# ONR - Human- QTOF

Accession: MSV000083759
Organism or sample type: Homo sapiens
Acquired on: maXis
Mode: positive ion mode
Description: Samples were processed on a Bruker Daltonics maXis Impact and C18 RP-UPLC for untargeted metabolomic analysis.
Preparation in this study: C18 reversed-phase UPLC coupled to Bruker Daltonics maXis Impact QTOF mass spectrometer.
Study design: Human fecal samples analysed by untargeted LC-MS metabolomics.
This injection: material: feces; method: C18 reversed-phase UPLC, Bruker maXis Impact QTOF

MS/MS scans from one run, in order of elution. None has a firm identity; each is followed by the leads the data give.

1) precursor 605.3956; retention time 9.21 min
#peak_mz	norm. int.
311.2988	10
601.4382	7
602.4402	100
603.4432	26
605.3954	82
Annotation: Best ion formula, uncertain: C40H54NaO3+. Another ion of the same compound would help confirm this. Much of the strong signal is not assigned to this ion.

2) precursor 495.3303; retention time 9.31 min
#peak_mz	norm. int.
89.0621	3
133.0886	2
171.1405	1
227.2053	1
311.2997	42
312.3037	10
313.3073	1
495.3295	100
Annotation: Candidate ion formulas, none certain: C23H47N2O9+, score 0.14.

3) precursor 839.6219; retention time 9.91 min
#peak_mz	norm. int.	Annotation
171.1408	38	C10H19O2+
172.1440	4
199.1725	98	C12H23O2+
200.1757	12
227.2043	100	C14H27O2+
228.2079	16
255.2360	42	C16H31O2+
256.2393	8
Annotation: [M+H]+ of C44H86O14; probably CCCCCCCCCCCC(=O)OCCOCCOCCOCCOCCOCCOCCOCCOCCOCCOCCOC(=O)CCCCCCCCC or a near isomer. (p = 0.72)

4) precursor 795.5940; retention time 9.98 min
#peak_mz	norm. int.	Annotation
133.0878	3
171.1404	69	C10H19O2+
172.1438	8
184.0761	2
199.1721	100	C12H23O2+
200.1754	13
227.2038	100	C14H27O2+
228.2070	17
255.2356	75	C16H31O2+
256.2393	14
339.3307	34	C22H43O2+
340.3344	8
792.5355	3
793.5412	3
Annotation: Tentatively CCCCCCCCCCCC(=O)OCCOCCOCCOCCOCCOCCOCCOCCOCCOCCOC(=O)CCCCCCCCC or a related isomer (C42H82O13, [M+H]+). (p = 0.66).
Structure candidates for C42H82O13 [M+H]+, most likely first: CCCCCCCCCCCC(=O)OCCOCCOCCOCCOCCOCCOCCOCCOCCOCCOC(=O)CCCCCCCCC 66%; none of these 34%

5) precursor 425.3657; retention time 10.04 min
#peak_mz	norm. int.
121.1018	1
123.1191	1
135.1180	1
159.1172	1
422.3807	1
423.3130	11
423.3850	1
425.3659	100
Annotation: Fragments with one fitting formula: 135.1180 C10H15+, 123.1191 C9H15+.

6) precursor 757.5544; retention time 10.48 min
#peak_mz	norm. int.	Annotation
227.2034	1	C14H27O2+
228.2068	1
557.3743	1	C28H54NaO9+
757.5549	100	precursor
Annotation: Likely formula C40H78O11 ([M+Na]+, ion C40H78NaO11+). Likely class: Glycerolipids. Another ion of the same compound would help confirm this. (p = 0.86)

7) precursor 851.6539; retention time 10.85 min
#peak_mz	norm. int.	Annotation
199.1713	2
227.2029	100	C14H27O2+
228.2061	16
255.2346	99	C16H31O2+
256.2379	18
283.2657	3
Annotation: Best ion formula, uncertain: C46H91O13+. Another ion of the same compound would help confirm this. (p = 0.64)

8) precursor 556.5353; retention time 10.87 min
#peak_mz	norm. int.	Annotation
95.0868	10	C7H11+
97.1023	4	C7H13+
109.1031	4
123.1171	3
240.2708	3
252.2724	20	C17H34N+
253.2186	15	C16H29O2+
254.2231	3
254.2525	10
254.2865	7	C17H36N+
255.2559	5
266.2875	45	C18H36N+
267.2320	4
267.2918	8
270.2822	26	C17H36NO+
271.2854	5
272.2633	4
282.2830	3
284.2978	70	C18H38NO+
285.3011	17
302.3082	7	C18H40NO2+
303.3115	3
308.2964	7
312.2960	4
326.3086	7	C20H40NO2+
502.5032	5	C34H64NO+ (3 H2O lost)
518.4987	4
520.5146	36	C34H66NO2+ (2 H2O lost)
521.5176	16
522.5194	3
536.5084	24
537.5107	10
538.5242	100	C34H68NO3+ (H2O lost)
539.5280	38
540.5321	8
556.5325	7	precursor
Annotation: Probably Cer 34:0;O3, C34H69NO4, as [M+H]+. (p = 0.85)
